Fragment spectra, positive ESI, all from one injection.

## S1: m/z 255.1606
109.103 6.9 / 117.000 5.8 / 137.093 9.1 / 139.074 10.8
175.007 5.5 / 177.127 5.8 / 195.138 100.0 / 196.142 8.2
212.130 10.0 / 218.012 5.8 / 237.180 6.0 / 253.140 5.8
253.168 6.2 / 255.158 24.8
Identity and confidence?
Mass differences fit C2H4O2 to 195.138. Ion C14H23O4+, likely [M+H]+ of C14H22O4; structure open. A better scan would help confirm this. (p = 0.80). Retention 204 s.

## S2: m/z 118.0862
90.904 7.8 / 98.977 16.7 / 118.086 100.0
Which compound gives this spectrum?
Best ion formula, uncertain: C5H12NO2+. A better scan would help confirm this. Retention 229 s.

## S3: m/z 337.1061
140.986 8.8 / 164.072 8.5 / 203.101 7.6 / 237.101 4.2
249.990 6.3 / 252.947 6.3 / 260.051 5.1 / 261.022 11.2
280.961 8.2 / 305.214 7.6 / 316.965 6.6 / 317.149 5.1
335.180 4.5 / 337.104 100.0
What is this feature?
Best ion formula, uncertain: C18H18NaO5+. Another ion of the same compound would help confirm this. Retention 253 s.

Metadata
This injection: blank injection
